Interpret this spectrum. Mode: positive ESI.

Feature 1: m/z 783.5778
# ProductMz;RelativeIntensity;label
81.0700;0.11;C6H9+
147.1169;0.11;C11H15+
159.1168;0.15;C12H15+
161.1322;0.12;C12H17+
337.2518;0.10;C24H33O+
355.2629;1.00;C24H35O2+
356.2656;0.27;
357.2780;0.35;C24H37O2+
373.2735;0.54;C24H37O3+
374.2769;0.17;
ID: Tentative composition C48H79O8+. This scan alone may not settle the call. Observed at 4.6 min.
Possible structures for C48H78O8 [M+H]+ (probability): CC(CCC(=O)O)C1CCC2C3C(O)CC4CC(OC(=O)CCC(C)C5CCC6C7C(O)CC8CC(O)CCC8(C)C7CC(O)C56C)CCC4(C)C3CCC12C 18% | CC(CCC(=O)OC1CCC2(C)C(C1)CC(O)C1C2CC(O)C2(C)C(C(C)CCC(=O)O)CCC12)C1CCC2C3CCC4CC(O)CCC4(C)C3CC(O)C12C 5% | CC(CCC(=O)OC1CCC2(C)C(C1)CC(O)C1C2CC(O)C2(C)C(C(C)CCC(=O)O)CCC12)C1CCC2C3C(O)CC4CC(O)CCC4(C)C3CCC12C 5% | other 72%

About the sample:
Species: Mus musculus
Mass spectrometer: Q-Exactive
Preparation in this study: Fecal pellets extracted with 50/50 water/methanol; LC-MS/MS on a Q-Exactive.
Dose: 4 weeks
Cage: 9
Extract: 50/50 water/methanol
Material: feces
Genotype: LDLR knockout
Time: collection 5
Setting: In chamber
Latitude and longitude as deposited: 32.84 N, 117.26 W
Medium: high-fat diet
Treatment: intermittent hypoxia (IHH)
Data set: Mouse Fecal Metabolites
Keywords: Mouse, Fecal, Feces
Accession: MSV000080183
